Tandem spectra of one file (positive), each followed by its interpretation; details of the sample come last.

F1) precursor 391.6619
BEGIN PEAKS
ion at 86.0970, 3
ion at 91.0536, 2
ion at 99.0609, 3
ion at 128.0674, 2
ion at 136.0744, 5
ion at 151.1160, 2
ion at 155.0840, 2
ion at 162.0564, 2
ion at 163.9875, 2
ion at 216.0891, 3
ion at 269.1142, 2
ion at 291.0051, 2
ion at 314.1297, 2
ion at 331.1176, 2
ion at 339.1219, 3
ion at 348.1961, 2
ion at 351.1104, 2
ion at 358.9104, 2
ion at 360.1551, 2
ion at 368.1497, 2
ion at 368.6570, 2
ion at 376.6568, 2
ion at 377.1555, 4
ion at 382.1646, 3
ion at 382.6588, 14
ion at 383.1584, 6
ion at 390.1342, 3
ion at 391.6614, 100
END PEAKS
No annotation. It comes off at 3.9 min.

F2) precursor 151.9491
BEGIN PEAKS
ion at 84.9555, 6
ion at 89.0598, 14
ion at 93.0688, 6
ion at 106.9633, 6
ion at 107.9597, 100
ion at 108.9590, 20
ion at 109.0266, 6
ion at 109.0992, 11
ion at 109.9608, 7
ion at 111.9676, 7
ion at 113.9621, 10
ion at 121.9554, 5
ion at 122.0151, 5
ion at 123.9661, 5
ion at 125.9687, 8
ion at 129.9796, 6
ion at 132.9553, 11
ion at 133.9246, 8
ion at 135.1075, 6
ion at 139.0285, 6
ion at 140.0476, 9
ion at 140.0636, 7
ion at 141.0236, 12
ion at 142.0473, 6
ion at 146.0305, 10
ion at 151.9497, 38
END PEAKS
Mass differences fit CO2 to 107.9597. It comes off at 3.8 min.

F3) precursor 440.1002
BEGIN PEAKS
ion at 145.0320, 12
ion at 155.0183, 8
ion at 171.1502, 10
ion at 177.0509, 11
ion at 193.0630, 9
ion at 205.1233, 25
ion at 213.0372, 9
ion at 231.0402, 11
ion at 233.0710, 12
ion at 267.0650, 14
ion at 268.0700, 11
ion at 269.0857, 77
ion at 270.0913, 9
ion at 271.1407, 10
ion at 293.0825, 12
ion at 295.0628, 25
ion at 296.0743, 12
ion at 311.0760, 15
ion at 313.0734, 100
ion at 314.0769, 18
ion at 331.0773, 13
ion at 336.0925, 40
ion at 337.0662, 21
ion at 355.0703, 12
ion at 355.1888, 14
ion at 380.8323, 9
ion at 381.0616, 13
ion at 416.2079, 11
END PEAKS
Unassigned. It comes off at 1.8 min.

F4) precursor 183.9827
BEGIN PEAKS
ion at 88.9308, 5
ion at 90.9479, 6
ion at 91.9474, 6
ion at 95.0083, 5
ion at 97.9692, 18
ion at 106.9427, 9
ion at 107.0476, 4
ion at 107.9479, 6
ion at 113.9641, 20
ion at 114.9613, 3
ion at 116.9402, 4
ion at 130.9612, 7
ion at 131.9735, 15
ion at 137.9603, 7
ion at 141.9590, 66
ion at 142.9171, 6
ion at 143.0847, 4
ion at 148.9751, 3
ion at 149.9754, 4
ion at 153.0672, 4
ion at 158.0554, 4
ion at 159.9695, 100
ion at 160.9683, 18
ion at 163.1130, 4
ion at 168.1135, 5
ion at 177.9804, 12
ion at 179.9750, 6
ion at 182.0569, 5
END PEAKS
Reads as inorganic or metal-containing ion. It comes off at 3.0 min.

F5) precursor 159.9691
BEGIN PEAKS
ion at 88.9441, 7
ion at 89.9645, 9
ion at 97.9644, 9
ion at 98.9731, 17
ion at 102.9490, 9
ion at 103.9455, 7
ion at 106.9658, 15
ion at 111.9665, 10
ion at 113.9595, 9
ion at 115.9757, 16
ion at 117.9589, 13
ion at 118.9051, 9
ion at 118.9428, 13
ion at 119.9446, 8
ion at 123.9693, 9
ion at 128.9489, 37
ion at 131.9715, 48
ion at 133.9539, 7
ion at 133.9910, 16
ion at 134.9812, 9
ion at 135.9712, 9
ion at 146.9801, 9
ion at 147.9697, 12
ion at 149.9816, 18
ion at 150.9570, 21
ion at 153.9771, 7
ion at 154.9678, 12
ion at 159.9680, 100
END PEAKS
Mass differences fit C2H2O to 117.9589, CH4S to 111.9665. It comes off at 8.6 min.

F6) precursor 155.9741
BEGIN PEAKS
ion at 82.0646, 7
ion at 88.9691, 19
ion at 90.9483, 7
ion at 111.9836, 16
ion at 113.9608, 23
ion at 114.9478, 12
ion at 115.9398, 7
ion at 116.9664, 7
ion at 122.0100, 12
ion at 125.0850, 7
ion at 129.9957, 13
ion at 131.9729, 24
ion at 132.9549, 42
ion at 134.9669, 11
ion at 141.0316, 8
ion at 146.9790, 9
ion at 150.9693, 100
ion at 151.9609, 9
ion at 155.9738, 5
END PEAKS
Reads as inorganic or metal-containing ion. It comes off at 2.0 min.

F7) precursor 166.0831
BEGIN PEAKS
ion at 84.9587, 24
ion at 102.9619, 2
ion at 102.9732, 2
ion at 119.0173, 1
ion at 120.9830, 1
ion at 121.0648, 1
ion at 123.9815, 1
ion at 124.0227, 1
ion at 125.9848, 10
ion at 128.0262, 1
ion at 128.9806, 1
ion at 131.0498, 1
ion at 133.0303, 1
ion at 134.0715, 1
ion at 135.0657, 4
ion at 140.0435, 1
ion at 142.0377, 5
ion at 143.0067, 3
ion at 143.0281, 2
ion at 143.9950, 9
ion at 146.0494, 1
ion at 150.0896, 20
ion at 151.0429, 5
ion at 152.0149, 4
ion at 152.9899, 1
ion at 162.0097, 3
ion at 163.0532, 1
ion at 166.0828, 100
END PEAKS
Best ion formula, uncertain: C7H13NNaO2+. This ion alone may not settle the call. It comes off at 0.3 min.

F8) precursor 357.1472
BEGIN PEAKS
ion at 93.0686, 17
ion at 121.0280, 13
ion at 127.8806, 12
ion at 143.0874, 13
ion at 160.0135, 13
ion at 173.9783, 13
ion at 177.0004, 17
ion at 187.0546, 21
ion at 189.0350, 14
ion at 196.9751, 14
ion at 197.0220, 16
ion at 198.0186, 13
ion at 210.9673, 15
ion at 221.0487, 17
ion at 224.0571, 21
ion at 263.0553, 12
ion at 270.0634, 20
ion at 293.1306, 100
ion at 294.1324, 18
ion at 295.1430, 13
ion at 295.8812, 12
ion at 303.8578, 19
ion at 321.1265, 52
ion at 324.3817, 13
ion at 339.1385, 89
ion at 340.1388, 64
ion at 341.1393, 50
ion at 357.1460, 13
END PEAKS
Mass differences fit 2 H2O to 321.1265, CH2O2 + H2O to 293.1306. It comes off at 6.9 min.

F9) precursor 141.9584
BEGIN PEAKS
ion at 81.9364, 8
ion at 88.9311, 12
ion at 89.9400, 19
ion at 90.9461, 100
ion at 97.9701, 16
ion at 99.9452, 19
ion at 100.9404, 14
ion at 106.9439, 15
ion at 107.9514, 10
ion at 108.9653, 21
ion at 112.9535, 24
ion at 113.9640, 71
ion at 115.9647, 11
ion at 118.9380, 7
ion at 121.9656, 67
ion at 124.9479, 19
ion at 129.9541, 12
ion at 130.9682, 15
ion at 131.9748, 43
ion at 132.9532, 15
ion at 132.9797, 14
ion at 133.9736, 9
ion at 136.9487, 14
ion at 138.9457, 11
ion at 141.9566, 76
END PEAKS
Reads as inorganic or metal-containing ion. It comes off at 6.7 min.

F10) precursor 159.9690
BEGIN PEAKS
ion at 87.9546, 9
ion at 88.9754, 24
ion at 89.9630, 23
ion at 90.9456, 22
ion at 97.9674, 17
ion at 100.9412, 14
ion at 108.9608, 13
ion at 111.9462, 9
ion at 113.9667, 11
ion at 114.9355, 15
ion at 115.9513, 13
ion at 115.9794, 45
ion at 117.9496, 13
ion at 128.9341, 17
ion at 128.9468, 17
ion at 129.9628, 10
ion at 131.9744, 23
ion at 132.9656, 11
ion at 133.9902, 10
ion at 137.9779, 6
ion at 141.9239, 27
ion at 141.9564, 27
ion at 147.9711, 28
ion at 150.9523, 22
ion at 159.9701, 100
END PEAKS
Mass differences fit CO to 131.9744, CO2 to 115.9794. It comes off at 6.4 min.

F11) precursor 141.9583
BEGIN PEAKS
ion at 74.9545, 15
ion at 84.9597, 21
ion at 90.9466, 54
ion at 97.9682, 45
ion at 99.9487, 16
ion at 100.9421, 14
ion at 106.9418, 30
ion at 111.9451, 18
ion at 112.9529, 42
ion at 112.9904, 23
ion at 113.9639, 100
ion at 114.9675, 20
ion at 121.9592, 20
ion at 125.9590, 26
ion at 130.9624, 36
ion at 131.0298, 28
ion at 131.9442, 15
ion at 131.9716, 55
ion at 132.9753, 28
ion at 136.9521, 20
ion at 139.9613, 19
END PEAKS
Mass differences fit CO to 113.9639, C2H2O to 99.9487, CO2 to 97.9682. It comes off at 5.7 min.

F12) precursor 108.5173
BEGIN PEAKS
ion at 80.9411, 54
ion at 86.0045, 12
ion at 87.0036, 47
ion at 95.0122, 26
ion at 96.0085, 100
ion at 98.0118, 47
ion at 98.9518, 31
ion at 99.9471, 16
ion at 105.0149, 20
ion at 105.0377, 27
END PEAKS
Unknown. It comes off at 10.9 min.

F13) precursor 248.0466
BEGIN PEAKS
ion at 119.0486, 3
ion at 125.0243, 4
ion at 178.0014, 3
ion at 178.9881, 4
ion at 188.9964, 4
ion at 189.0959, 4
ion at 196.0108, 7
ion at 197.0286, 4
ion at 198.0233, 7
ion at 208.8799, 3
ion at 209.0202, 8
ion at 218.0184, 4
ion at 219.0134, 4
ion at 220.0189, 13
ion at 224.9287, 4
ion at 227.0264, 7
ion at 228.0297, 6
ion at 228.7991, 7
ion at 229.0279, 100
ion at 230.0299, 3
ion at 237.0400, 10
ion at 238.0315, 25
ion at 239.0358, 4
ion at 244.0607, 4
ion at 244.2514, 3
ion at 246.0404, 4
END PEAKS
Tentative formulas, best first: C13H11ClNO2+, score 0.09. It comes off at 5.6 min.

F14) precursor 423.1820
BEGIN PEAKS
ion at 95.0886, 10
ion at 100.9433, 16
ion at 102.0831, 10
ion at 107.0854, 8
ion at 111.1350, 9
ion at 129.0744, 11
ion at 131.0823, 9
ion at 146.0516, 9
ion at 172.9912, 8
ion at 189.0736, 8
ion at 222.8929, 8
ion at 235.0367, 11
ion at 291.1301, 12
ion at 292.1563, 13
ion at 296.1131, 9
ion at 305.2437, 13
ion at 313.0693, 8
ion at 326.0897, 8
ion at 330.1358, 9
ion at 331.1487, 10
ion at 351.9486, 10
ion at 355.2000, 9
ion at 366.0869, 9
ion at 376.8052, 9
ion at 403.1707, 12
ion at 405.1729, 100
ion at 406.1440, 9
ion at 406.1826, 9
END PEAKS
Tentative formulas, best first: C23H24FN4O3+, score 0.16. Mass differences fit H2O to 405.1729. It comes off at 8.8 min.

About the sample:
Source: Citrus sinensis
MS platform: maXis 4G
Preparation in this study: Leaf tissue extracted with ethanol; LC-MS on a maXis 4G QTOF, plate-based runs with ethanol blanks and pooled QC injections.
Material: leaf
Strain: Valencia orange
Extract: ethanol
Data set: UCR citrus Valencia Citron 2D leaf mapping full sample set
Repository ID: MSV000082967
